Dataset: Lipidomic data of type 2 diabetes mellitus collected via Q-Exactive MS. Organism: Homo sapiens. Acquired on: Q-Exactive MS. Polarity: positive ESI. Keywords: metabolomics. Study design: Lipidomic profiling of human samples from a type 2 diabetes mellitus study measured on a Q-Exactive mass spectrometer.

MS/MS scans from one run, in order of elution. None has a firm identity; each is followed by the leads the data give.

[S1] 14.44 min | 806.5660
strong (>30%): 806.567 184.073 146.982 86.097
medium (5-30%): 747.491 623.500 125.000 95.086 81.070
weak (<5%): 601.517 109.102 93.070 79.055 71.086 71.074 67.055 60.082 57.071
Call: Tentative composition C44H82NNaO8P+. Likely class: Glycerophospholipids. Estimated probability 0.60.
Peaks:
- 806.567: C44H82NNaO8P+ (precursor)
- 601.517: C37H70NaO4+
- 146.982: C2H5NaO4P+
- 95.086: C7H11+
- 93.070: C7H9+
- 86.097: C5H12N+
- 81.070: C6H9+
- 67.055: C5H7+

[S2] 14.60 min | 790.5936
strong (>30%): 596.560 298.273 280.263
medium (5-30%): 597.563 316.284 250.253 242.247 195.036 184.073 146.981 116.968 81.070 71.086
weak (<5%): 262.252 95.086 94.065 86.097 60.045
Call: By mass alone: 81.070 C6H9+, 71.086 C5H11+. Formula: undetermined. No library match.

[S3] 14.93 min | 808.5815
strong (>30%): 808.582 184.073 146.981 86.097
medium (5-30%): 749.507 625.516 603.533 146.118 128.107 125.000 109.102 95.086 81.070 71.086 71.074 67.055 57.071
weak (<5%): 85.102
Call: Tentative composition C44H84NNaO8P+. Likely class: Glycerophospholipids. Estimated probability 0.81.
Peaks:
- 808.582: C44H84NNaO8P+ (precursor)
- 603.533: C37H72NaO4+
- 146.981: C2H5NaO4P+
- 146.118: C7H16NO2+
- 128.107: C7H14NO+
- 109.102: C8H13+
- 95.086: C7H11+
- 86.097: C5H12N+
- 85.102: C6H13+
- 81.070: C6H9+
- 71.086: C5H11+
- 67.055: C5H7+
- 57.071: C4H9+

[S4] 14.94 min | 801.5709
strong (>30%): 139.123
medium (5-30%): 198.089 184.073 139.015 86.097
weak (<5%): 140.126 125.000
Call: By mass alone: 139.123 C8H15N2+, 86.097 C5H12N+. Formula: undetermined. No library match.

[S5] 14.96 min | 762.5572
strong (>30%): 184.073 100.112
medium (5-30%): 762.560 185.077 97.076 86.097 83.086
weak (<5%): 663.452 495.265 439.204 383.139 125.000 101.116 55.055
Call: By mass alone: 100.112 C6H14N+, 97.076 C5H9N2+, 86.097 C5H12N+, 83.086 C6H11+. Formula: undetermined. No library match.

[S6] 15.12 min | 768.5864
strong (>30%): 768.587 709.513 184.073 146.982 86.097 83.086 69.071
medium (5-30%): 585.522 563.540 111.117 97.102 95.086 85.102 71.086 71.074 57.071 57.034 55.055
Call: Tentative composition C42H84NNaO7P+. Likely class: Glycerophospholipids. Estimated probability 0.85.
Peaks:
- 768.587: C42H84NNaO7P+ (precursor)
- 585.522: C37H70NaO3+ (loss of C5H14NO4P)
- 146.982: C2H5NaO4P+
- 111.117: C8H15+
- 97.102: C7H13+
- 95.086: C7H11+
- 86.097: C5H12N+
- 85.102: C6H13+
- 83.086: C6H11+
- 71.086: C5H11+
- 69.071: C5H9+
- 57.071: C4H9+
- 57.034: C3H5O+
- 55.055: C4H7+

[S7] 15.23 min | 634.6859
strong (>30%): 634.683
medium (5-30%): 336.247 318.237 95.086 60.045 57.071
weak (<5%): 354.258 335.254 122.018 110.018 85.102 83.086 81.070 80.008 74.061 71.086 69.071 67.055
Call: By mass alone: 95.086 C7H11+, 85.102 C6H13+, 83.086 C6H11+, 81.070 C6H9+, 74.061 C3H8NO+, 71.086 C5H11+, 69.071 C5H9+, 67.055 C5H7+. Formula: undetermined. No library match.

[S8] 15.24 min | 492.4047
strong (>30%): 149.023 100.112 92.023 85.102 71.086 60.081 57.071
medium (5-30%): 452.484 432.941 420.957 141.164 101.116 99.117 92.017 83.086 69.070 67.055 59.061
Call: Tentative composition C30H54NO4+. The call may need more than this one scan. Estimated probability 0.65.
Peaks:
- 149.023: C8H5O3+
- 141.164: C10H21+
- 99.117: C7H15+
- 85.102: C6H13+
- 83.086: C6H11+
- 71.086: C5H11+
- 69.070: C5H9+
- 67.055: C5H7+
- 57.071: C4H9+

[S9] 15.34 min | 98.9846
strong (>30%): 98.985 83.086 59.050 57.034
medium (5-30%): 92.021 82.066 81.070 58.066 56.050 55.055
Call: Formula: undetermined. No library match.

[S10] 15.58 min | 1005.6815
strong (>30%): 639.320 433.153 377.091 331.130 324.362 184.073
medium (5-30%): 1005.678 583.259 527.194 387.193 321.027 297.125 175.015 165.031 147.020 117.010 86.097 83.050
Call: By mass alone: 86.097 C5H12N+, 83.050 C5H7O+. Formula: undetermined. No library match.

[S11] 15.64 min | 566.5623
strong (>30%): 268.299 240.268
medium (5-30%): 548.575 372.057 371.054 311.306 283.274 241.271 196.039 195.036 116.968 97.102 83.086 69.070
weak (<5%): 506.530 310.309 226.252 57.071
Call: By mass alone: 97.102 C7H13+, 83.086 C6H11+, 69.070 C5H9+. Formula: undetermined. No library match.

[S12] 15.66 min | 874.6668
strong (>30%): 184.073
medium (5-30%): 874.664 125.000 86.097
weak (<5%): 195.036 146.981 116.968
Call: Likely formula C52H92NO7P ([M+H]+, ion C52H93NO7P+). Likely class: Glycerophospholipids. A better scan would help confirm this. Estimated probability 0.90.
Peaks:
- 874.664: C52H93NO7P+ (precursor)
- 184.073: C5H15NO4P+
- 125.000: C2H6O4P+
- 86.097: C5H12N+

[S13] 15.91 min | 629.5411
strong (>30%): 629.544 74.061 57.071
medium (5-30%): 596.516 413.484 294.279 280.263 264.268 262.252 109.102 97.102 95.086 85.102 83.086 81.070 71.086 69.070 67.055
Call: By mass alone: 109.102 C8H13+, 97.102 C7H13+, 95.086 C7H11+, 85.102 C6H13+, 83.086 C6H11+, 81.070 C6H9+, 74.061 C3H8NO+, 71.086 C5H11+, 69.070 C5H9+, 57.071 C4H9+. Tentative formulas, best first: C43H69N2O+ (score 0.09, explains 70%). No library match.

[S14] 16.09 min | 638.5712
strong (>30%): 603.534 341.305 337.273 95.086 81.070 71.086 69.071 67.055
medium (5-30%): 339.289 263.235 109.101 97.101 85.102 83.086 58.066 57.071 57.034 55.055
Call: The ion is C39H76NO5+. Likely class: Glycerolipids. Estimated probability 1.00.
Peaks:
- 603.534: C39H71O4+ (loss of H2O + NH3)
- 339.289: C21H39O3+
- 109.101: C8H13+
- 97.101: C7H13+
- 95.086: C7H11+
- 85.102: C6H13+
- 83.086: C6H11+
- 81.070: C6H9+
- 71.086: C5H11+
- 69.071: C5H9+
- 67.055: C5H7+
- 57.071: C4H9+
- 57.034: C3H5O+
- 55.055: C4H7+

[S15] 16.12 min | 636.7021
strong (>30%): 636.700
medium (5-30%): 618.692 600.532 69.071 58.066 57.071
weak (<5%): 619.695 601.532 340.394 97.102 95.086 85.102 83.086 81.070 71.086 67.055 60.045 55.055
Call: By mass alone: 97.102 C7H13+, 95.086 C7H11+, 85.102 C6H13+, 83.086 C6H11+, 81.070 C6H9+, 71.086 C5H11+, 69.071 C5H9+, 67.055 C5H7+. Formula: undetermined. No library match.

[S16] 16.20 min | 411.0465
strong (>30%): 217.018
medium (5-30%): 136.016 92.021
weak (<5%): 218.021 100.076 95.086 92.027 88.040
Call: Tentative formulas, best first: C17H11ClF3N4O3+ (score 0.10, explains 87%). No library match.

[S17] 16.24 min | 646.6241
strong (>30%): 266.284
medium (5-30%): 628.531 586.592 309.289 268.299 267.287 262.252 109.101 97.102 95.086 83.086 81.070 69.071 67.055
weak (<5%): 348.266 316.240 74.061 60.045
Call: By mass alone: 109.101 C8H13+, 97.102 C7H13+, 95.086 C7H11+, 83.086 C6H11+, 81.070 C6H9+, 69.071 C5H9+, 67.055 C5H7+. Formula: undetermined. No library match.

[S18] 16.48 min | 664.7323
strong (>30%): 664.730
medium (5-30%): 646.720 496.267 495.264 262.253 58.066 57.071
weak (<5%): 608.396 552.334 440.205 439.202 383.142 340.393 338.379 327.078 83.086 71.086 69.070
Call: By mass alone: 83.086 C6H11+, 71.086 C5H11+, 69.070 C5H9+. Formula: undetermined. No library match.

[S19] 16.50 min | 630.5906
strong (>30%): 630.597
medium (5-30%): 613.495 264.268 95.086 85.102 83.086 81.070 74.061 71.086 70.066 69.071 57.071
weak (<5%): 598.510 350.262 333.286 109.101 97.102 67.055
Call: By mass alone: 109.101 C8H13+, 97.102 C7H13+, 95.086 C7H11+, 85.102 C6H13+, 83.086 C6H11+, 81.070 C6H9+, 74.061 C3H8NO+, 67.055 C5H7+. Formula: undetermined. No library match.

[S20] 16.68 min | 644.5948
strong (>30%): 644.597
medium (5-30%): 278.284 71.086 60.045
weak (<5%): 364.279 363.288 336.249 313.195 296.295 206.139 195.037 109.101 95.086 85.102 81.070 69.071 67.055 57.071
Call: A weak lead: Cer 40:1;O2, C40H79NO3, [M+Na]+. Another ion of the same compound would help confirm this. Estimated probability 0.82.
Peaks:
- 644.597: C40H79NNaO3+ (precursor)
- 363.288: C21H40NaO3+
- 296.295: C19H38NO+
- 278.284: C19H36N+
- 109.101: C8H13+
- 95.086: C7H11+
- 85.102: C6H13+
- 81.070: C6H9+
- 71.086: C5H11+
- 69.071: C5H9+
- 67.055: C5H7+
- 60.045: C2H6NO+
- 57.071: C4H9+

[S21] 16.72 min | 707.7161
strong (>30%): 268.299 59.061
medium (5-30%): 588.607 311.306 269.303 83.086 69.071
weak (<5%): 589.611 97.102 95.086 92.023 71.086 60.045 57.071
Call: By mass alone: 83.086 C6H11+, 69.071 C5H9+. Formula: undetermined. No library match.

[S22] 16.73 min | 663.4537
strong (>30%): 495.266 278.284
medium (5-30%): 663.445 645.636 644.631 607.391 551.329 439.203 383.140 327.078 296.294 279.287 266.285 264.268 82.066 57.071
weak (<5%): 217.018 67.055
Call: Tentative composition C42H64O4P+. The call may need more than this one scan. Some main peaks are unassigned, so the spectrum may be mixed.

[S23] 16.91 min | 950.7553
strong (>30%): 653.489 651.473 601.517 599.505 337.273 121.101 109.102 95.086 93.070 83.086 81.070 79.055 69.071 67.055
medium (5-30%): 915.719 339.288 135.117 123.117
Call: By mass alone: 135.117 C10H15+, 123.117 C9H15+, 121.101 C9H13+, 109.102 C8H13+, 95.086 C7H11+, 93.070 C7H9+, 83.086 C6H11+, 81.070 C6H9+, 79.055 C6H7+, 69.071 C5H9+, 67.055 C5H7+. Formula: undetermined. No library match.

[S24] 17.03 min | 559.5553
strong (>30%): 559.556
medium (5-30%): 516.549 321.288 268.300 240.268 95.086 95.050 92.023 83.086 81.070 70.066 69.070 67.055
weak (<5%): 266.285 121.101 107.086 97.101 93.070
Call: By mass alone: 121.101 C9H13+, 107.086 C8H11+, 97.101 C7H13+, 95.086 C7H11+, 95.050 C6H7O+, 93.070 C7H9+, 83.086 C6H11+, 81.070 C6H9+, 70.066 C4H8N+, 69.070 C5H9+, 67.055 C5H7+. Commonly read as 70.066 (proline immonium), though other structures fit. Formula: undetermined. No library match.

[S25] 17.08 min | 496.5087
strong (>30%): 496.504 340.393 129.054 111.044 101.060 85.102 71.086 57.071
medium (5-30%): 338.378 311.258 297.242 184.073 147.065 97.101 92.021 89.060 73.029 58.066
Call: By mass alone: 111.044 C6H7O2+, 101.060 C5H9O2+, 97.101 C7H13+, 89.060 C4H9O2+, 85.102 C6H13+, 71.086 C5H11+. Commonly read as 89.060 (polyethylene glycol unit), though other structures fit. Formula: undetermined. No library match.
